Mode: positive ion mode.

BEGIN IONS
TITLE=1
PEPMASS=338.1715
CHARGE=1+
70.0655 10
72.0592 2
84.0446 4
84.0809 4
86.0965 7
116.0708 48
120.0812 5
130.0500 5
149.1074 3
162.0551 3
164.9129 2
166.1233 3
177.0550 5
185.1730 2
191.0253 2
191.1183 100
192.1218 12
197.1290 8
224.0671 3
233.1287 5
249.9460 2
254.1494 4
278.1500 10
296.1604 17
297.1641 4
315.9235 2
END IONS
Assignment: Mass differences fit C2H2O to 296.1604. C16H24N3O5+; most likely C16H23N3O5 as [M+H]+. No structure assigned. A better scan would help confirm this. Estimated probability 0.77. Eluted at 2.7 min.
Possible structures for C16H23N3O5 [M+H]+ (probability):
- COc1cc(C=CC(=O)NCCCCNC(N)=O)cc(OC)c1O (in silico) 0.14
- not listed 0.86

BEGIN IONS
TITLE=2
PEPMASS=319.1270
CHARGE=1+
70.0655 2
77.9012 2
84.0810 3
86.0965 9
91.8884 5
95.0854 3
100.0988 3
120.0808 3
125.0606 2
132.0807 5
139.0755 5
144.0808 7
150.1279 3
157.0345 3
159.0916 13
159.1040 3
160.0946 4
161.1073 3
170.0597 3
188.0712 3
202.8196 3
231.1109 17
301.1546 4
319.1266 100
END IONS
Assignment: Best ion formula, uncertain: C14H20N2NaO5+. A better scan would help confirm this. Estimated probability 0.79. Eluted at 2.7 min.

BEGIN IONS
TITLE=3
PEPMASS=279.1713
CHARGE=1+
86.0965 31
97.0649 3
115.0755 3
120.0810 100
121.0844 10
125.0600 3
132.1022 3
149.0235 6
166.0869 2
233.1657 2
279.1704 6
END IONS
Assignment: Fragments: 149.0235 C8H5O3+, 120.0810 C8H10N+, 86.0965 C5H12N+. Tentatively H-Phe-Leu-OH, CC(C)CC(NC(=O)C(N)Cc1ccccc1)C(=O)O or a related isomer (C15H22N2O3, [M+H]+). Class: Carboxylic acids and derivatives. Estimated probability 0.55. Eluted at 2.7 min.

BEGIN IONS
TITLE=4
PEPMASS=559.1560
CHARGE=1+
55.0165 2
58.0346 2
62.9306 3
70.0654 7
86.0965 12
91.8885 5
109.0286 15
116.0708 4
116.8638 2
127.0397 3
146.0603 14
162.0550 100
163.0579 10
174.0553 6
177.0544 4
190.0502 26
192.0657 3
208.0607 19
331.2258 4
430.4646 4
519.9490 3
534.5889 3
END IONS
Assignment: Small ions: 86.0965 C5H12N+, 70.0654 C4H8N+. Tentative formulas, best first: C26H27N2O12+, score 0.08. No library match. Eluted at 2.9 min.

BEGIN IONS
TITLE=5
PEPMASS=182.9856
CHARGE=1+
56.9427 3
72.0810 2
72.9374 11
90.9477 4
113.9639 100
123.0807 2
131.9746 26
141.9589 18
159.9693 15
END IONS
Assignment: Likely inorganic or metal-containing ion. Estimated probability 0.80. Eluted at 2.9 min.

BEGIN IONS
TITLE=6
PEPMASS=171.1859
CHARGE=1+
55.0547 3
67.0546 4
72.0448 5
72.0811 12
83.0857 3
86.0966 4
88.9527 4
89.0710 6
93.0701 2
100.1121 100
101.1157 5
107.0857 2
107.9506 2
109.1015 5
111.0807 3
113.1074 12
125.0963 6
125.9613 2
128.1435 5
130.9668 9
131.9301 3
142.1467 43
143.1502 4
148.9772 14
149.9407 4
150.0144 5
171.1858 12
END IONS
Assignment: Assigned ions: 128.1435 C8H18N+, 113.1074 C6H13N2+, 100.1121 C6H14N+, 72.0811 C4H10N+. C10H23N2+; most likely C10H22N2 as [M+H]+. No structure assigned. Estimated probability 0.88. Eluted at 2.7 min.
Possible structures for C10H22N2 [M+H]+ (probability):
- N,N,N',N'-tetraethylethene-1,2-diamine, CCN(C=CN(CC)CC)CC 0.17
- not listed 0.83

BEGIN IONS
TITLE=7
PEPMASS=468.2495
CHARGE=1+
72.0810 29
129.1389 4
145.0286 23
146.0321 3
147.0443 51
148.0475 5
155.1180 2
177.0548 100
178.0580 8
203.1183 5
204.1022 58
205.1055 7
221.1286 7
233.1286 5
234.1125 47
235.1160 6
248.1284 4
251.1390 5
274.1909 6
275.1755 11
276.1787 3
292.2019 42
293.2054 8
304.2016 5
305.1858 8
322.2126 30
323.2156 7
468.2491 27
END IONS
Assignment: Assigned ions: 204.1022 C12H14NO2+, 177.0548 C10H9O3+, 147.0443 C9H7O2+. Tentatively COc1cc(C=CC(=O)NCCCCNCCCNC(=O)C=Cc2ccc(O)cc2)ccc1O or a related isomer (C26H33N3O5, [M+H]+). Estimated probability 0.52. Eluted at 2.9 min.
Possible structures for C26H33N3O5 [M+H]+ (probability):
- COc1cc(C=CC(=O)NCCCCNCCCNC(=O)C=Cc2ccc(O)cc2)ccc1O 0.04
- COc1cc(C=CC(=O)NCCCN(CCCCN)C(=O)C=Cc2ccc(O)cc2)ccc1O 0.04
- COc1cc(C=CC(=O)NCCCNCCCCNC(=O)C=Cc2ccc(O)cc2)ccc1O 0.03
- COc1cc(C=CC(=O)N(CCCCN)CCCNC(=O)C=Cc2ccc(O)cc2)ccc1O 0.03
- not listed 0.86

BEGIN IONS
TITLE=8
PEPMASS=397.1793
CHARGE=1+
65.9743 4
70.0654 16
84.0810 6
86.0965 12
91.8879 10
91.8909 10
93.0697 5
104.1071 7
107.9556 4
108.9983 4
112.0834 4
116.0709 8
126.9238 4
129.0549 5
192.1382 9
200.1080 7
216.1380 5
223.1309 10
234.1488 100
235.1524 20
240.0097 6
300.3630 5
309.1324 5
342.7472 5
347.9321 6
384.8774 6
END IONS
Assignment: Fragment formulas: 234.1488 C14H20NO2+, 192.1382 C12H18NO+, 116.0709 C5H10NO2+, 104.1071 C5H14NO+, 86.0965 C5H12N+, 70.0654 C4H8N+. Best ion formula, uncertain: C19H29N2O5S+. Estimated probability 0.53. Eluted at 2.8 min.

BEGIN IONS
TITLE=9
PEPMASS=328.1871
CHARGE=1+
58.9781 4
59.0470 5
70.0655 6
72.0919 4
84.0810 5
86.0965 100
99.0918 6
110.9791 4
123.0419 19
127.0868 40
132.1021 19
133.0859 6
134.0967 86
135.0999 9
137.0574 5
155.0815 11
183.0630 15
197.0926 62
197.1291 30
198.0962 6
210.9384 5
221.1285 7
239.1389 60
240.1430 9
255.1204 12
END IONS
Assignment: Small ions: 134.0967 C9H12N+, 86.0965 C5H12N+, 70.0655 C4H8N+. Possible markers: 86.0965 (leucine or isoleucine immonium). Tentative formulas, best first: C15H26N3O5+, score 0.41. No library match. Eluted at 2.9 min.

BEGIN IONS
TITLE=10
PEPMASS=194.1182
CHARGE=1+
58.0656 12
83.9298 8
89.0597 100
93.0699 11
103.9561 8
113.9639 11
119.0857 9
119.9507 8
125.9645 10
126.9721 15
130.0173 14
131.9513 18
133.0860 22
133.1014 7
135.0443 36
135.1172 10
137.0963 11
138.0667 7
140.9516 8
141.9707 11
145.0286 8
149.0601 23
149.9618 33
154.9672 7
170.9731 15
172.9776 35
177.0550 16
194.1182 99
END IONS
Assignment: Mass differences fit C2H7N to 149.0601, C3H9N to 135.0443. C11H16NO2+; most likely C11H15NO2 as [M+H]+. No structure assigned. A better scan would help confirm this. Estimated probability 0.81. Eluted at 2.8 min.

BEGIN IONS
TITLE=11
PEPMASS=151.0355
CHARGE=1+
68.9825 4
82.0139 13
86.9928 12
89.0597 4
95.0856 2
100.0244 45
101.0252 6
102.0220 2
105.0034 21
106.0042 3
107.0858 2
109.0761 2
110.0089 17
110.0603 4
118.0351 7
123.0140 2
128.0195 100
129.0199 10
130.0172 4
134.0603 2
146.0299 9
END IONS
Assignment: Likely magnesium adduct ion: MgC5H7N2O2+. Estimated probability 0.79. Eluted at 2.8 min.

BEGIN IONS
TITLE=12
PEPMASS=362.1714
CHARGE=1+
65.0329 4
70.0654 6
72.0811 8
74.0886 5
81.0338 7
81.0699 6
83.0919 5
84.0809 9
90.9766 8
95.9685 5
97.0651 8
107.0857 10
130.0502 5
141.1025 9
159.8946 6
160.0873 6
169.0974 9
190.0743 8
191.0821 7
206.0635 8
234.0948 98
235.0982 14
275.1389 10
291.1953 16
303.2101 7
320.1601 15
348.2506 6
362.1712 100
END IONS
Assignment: Mass differences fit C2H2O to 320.1601. Small ions: 107.0857 C8H11+, 84.0809 C5H10N+, 72.0811 C4H10N+. Formula: undetermined. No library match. Eluted at 2.9 min.

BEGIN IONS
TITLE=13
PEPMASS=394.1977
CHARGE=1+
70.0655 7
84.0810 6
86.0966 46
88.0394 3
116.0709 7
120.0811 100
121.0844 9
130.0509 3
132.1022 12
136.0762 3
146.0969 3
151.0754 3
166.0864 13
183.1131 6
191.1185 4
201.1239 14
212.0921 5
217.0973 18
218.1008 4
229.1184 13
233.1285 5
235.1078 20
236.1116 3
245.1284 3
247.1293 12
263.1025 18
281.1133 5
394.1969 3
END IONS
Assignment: Fragment formulas: 120.0811 C8H10N+, 86.0966 C5H12N+. C19H28N3O6+; most likely C19H27N3O6 as [M+H]+. No structure assigned. Class: Polypeptides. Estimated probability 0.98. Eluted at 2.6 min.
Possible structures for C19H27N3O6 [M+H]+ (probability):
- Phe-Asp-Ile, CCC(C)C(NC(=O)C(CC(=O)O)NC(=O)C(N)Cc1ccccc1)C(=O)O 0.19
- Phe-Asp-Leu, CC(C)CC(NC(=O)C(CC(=O)O)NC(=O)C(N)Cc1ccccc1)C(=O)O 0.13
- not listed 0.68

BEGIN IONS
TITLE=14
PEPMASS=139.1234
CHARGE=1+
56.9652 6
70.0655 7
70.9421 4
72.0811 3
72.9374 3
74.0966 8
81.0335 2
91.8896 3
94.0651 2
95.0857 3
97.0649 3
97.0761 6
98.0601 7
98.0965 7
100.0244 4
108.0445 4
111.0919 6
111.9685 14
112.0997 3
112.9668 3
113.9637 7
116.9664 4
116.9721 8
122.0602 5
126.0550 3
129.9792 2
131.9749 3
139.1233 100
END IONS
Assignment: Mass differences fit C2H4 to 111.0919, C3H6 to 97.0761, C2H7N to 94.0651. Best ion formula, uncertain: C8H15N2+. This spectrum alone may not be enough to confirm it. Eluted at 2.8 min.

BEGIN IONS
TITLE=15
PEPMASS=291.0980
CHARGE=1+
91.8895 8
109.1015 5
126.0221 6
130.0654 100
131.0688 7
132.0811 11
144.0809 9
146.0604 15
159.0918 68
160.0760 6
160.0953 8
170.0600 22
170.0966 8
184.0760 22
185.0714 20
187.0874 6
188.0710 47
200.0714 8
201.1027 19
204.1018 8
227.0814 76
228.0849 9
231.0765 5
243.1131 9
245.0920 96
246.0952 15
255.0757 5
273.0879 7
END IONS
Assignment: Mass differences fit CH2O2 to 245.0920, CH2O2 + H2O to 227.0814. Peaks explained: 245.0920 C13H13N2O3+, 227.0814 C13H11N2O2+, 188.0710 C11H10NO2+, 170.0600 C11H8NO+, 159.0918 C10H11N2+, 130.0654 C9H8N+. [M+H]+ of C14H14N2O5; best candidate, uncertain: Malonyltryptophan, O=C(O)CC(=O)NC(Cc1c[nH]c2ccccc12)C(=O)O. Class: Carboxylic acids and derivatives. Estimated probability 0.66. Eluted at 2.9 min.
Possible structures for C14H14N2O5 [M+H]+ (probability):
- Malonyltryptophan, O=C(O)CC(=O)NC(Cc1c[nH]c2ccccc12)C(=O)O 0.66
- not listed 0.34

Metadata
Species: Mus musculus
MS platform: Q Exactive
Treatment: mono-colonized with Lactobacillus rhamnosus
Material: feces
Data set: Mono-Colonized GF Reporter Mice
Repository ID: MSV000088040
